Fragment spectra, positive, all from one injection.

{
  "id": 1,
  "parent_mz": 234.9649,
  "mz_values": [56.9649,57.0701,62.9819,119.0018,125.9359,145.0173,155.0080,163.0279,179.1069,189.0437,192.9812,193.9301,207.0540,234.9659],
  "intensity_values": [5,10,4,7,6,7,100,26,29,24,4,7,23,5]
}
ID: Neutral losses: SO3 to 155.0080. No confident formula. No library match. CE 25.

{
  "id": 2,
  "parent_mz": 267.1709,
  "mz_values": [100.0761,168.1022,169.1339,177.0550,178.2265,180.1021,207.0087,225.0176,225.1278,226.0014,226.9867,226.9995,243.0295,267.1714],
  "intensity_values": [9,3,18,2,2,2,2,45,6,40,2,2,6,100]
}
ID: Composition C14H23N2O3+; not identified further. This scan alone may not settle the call. CE 15.

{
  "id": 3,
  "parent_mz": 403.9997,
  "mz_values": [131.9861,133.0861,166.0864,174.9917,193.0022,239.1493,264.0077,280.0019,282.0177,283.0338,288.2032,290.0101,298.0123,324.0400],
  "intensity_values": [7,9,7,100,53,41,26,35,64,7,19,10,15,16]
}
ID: Fragments with one fitting formula: 133.0861 C6H13O3+. No confident formula. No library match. CE 20.

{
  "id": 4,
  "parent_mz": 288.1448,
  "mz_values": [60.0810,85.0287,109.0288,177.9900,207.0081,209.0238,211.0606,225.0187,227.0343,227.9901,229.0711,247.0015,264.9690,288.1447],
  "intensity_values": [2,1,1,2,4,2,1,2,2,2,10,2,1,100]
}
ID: Neutral losses: C3H9N to 229.0711. Fragments with one fitting formula: 109.0288 C6H5O2+, 85.0287 C4H5O2+, 60.0810 C3H10N+. No confident formula. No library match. CE 15.

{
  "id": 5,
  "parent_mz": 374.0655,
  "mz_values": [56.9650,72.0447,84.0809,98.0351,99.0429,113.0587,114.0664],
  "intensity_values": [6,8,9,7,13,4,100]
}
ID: Fragments with one fitting formula: 114.0664 C4H8N3O+, 84.0809 C5H10N+, 72.0447 C3H6NO+. Candidate ion formulas, none certain: C13H16N3O8S+ (score 0.85, explains 86%); C16H13ClN5O4+ (score 0.11, explains 86%). The first would be C13H15N3O8S as [M+H]+. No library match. CE 80.

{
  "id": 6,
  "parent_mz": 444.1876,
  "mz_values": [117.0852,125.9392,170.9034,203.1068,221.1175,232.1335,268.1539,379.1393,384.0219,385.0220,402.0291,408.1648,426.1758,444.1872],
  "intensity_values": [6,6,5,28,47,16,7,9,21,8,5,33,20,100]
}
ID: Candidate ion formulas, none certain: C20H30NO10+ (score 0.88, explains 49%). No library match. CE 15.

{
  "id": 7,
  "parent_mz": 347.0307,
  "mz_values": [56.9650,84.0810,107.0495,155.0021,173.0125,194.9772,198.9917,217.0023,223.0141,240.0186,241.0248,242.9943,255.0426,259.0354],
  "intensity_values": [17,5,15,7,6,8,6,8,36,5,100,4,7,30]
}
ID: Fragments with one fitting formula: 107.0495 C7H7O+, 84.0810 C5H10N+. No confident formula. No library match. CE 40.

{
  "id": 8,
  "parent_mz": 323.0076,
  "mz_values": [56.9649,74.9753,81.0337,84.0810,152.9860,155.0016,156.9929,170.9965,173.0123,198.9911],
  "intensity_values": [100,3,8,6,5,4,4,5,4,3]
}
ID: Fragments with one fitting formula: 84.0810 C5H10N+, 81.0337 C5H5O+. No confident formula. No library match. CE 60.

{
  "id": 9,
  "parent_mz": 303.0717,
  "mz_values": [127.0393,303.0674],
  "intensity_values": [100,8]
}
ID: Neutral losses: C6H8O6 to 127.0393. Tentative composition C12H15O9+. Confidence 0.64. CE 15.
Structure candidates for C12H14O9 [M+H]+, most likely first: O=C(O)C1OC(Oc2cc(O)cc(O)c2)C(O)C(O)C1O 18%; O=C(O)C1OC(Oc2ccc(O)cc2O)C(O)C(O)C1O 6%; something else 76%

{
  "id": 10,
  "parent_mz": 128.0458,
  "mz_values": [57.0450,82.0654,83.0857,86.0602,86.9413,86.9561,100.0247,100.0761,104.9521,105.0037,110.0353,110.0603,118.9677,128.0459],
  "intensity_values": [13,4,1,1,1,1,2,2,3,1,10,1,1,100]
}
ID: Neutral losses: H2O to 110.0353. Ion C4H6N3O2+, likely [M+H]+ of C4H5N3O2; structure open. Confidence 0.71. CE 20.

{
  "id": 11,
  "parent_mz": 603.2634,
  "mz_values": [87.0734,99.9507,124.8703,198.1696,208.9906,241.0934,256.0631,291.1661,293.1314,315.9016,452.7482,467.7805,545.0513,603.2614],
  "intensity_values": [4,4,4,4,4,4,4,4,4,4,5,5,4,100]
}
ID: Composition C24H39N6O12+; not identified further. This scan alone may not settle the call. CE 10.

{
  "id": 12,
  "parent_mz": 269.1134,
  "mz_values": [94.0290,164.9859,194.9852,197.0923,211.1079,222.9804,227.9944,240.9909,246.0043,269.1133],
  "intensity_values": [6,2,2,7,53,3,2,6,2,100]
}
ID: Ion C12H17N2O5+, likely [M+H]+ of C12H16N2O5; structure open. This scan alone may not settle the call. Confidence 0.84. CE 15.

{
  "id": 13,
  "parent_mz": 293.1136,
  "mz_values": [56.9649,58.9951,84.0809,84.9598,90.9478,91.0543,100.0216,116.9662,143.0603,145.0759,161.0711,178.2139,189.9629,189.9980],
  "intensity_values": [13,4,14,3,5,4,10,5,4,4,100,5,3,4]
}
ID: Neutral losses: C5H8O4 to 161.0711. Ion C14H17N2O5+, likely [M+H]+ of C14H16N2O5; structure open. Confidence 0.82. CE 60.

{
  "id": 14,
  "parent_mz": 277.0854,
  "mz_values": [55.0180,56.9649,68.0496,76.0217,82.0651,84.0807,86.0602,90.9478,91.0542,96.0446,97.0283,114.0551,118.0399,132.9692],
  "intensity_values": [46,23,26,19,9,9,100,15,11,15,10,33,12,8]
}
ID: Tentative composition C10H17N2O5S+. Confidence 0.56. CE 60.

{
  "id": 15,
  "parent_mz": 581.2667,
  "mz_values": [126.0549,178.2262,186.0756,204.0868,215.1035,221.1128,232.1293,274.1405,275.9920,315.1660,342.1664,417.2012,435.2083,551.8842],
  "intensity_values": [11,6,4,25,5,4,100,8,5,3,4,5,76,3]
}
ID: Neutral losses: C6H10O4 to 435.2083. Fragments with one fitting formula: 126.0549 C6H8NO2+. No confident formula. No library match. CE 20.

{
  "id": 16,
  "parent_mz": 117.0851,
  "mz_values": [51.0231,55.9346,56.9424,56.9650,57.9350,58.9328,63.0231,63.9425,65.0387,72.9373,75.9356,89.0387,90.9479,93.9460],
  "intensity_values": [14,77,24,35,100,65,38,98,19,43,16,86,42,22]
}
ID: No confident formula. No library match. CE 80.

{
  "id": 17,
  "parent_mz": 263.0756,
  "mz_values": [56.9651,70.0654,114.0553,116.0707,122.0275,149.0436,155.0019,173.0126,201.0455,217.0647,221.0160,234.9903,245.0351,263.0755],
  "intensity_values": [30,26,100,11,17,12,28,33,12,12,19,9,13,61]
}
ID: Fragments with one fitting formula: 116.0707 C5H10NO2+, 114.0553 C5H8NO2+, 70.0654 C4H8N+. Often a marker: 70.0654 (proline immonium); isomers are possible. No confident formula. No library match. CE 30.

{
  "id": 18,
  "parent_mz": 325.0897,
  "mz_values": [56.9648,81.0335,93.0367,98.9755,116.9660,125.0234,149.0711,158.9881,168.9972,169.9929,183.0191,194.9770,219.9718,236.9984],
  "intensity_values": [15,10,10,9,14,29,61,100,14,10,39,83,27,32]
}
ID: Fragments with one fitting formula: 125.0234 C6H5O3+, 81.0335 C5H5O+. No confident formula. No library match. CE 50.

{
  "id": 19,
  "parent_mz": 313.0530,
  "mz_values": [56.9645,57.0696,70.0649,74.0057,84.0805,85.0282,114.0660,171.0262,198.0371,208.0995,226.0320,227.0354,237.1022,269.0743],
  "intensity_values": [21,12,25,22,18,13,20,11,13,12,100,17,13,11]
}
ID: Fragments with one fitting formula: 114.0660 C4H8N3O+, 84.0805 C5H10N+, 70.0649 C4H8N+. Often a marker: 84.0805 (lysine or pipecolate immonium), 70.0649 (proline immonium); isomers are possible. No confident formula. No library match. CE 50.

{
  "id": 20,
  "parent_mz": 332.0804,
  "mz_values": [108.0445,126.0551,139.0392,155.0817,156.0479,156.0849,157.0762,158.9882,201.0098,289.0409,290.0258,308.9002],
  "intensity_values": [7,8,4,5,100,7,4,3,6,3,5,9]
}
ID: Tentative composition C16H15ClN3O3+. This scan alone may not settle the call. Some main peaks are unassigned, so the spectrum may be mixed. CE 25.

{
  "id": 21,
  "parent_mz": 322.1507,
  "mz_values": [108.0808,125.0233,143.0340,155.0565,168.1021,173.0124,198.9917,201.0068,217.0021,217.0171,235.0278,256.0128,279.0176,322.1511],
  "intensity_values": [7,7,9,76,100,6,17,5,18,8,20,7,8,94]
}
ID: Fragments with one fitting formula: 168.1021 C9H14NO2+, 143.0340 C6H7O4+, 108.0808 C7H10N+. No confident formula. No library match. CE 20.

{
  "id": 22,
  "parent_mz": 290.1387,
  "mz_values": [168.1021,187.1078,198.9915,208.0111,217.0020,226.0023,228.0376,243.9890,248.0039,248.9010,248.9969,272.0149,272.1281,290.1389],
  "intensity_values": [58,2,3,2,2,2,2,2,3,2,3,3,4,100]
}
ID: Tentatively Norcocaine, COC(=O)C1C2CCC(CC1OC(=O)c1ccccc1)N2 (C16H19NO4, [M+H]+). Likely class: Benzene and substituted derivatives. Confidence 0.56. CE 20.
Structure candidates for C16H19NO4 [M+H]+, most likely first: Norcocaine, COC(=O)C1C2CCC(CC1OC(=O)c1ccccc1)N2 56%; Benzoylecgonine, CN1C2CCC1C(C(=O)O)C(OC(=O)c1ccccc1)C2 34%; something else 10%

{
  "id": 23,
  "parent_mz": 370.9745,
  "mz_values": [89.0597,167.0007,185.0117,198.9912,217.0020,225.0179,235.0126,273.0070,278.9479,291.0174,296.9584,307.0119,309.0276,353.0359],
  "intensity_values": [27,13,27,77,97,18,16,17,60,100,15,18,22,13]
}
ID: Neutral losses: SO3 to 291.0174. Fragments with one fitting formula: 89.0597 C4H9O2+. Often a marker: 89.0597 (polyethylene glycol unit); isomers are possible. No confident formula. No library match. CE 25.

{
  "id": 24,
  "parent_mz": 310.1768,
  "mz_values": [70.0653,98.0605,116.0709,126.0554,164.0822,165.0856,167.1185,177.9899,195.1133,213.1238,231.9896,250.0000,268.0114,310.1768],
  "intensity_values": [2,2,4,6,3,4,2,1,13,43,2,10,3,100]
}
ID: Likely Pro-Pro-Pro, O=C(O)C1CCCN1C(=O)C1CCCN1C(=O)C1CCCN1 or a close isomer (C15H23N3O4, [M+H]+). Confidence 0.72. CE 15.
Structure candidates for C15H23N3O4 [M+H]+, most likely first: Pro-Pro-Pro, O=C(O)C1CCCN1C(=O)C1CCCN1C(=O)C1CCCN1 72%; something else 28%

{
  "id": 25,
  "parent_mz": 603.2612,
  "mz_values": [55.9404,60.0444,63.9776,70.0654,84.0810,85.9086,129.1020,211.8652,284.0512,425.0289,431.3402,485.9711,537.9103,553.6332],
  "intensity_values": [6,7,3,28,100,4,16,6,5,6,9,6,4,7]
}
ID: Ion C24H39N6O12+, likely [M+H]+ of C24H38N6O12; structure open. This scan alone may not settle the call. Confidence 0.92. CE 80.

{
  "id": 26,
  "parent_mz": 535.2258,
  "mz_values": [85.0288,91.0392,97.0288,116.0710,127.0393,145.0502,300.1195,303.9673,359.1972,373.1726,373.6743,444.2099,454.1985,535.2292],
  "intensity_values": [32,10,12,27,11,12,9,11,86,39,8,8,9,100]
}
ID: Neutral losses: C6H10O5 to 373.1726. Fragments with one fitting formula: 145.0502 C6H9O4+, 116.0710 C5H10NO2+, 85.0288 C4H5O2+. No confident formula. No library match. CE 25.

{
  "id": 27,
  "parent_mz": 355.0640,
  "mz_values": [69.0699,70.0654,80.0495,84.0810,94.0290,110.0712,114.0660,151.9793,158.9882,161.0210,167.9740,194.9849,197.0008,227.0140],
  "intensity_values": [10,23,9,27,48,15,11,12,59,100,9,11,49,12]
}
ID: Fragments with one fitting formula: 94.0290 C5H4NO+, 84.0810 C5H10N+, 70.0654 C4H8N+. Often a marker: 84.0810 (lysine or pipecolate immonium), 70.0654 (proline immonium); isomers are possible. No confident formula. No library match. CE 50.

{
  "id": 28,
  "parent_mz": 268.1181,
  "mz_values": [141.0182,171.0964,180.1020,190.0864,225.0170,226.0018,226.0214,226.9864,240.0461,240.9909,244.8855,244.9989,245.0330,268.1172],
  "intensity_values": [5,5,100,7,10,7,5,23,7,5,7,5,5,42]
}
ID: Tentative composition C13H18NO5+. Confidence 0.80. CE 15.

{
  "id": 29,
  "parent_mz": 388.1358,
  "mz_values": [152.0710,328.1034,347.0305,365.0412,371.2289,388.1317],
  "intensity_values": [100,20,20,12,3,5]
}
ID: Fragments with one fitting formula: 152.0710 C8H10NO2+. Candidate ion formulas, none certain: C15H22N3O9+ (score 0.36, explains 53%). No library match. CE 10.

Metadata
Study organism: Homo sapiens
Data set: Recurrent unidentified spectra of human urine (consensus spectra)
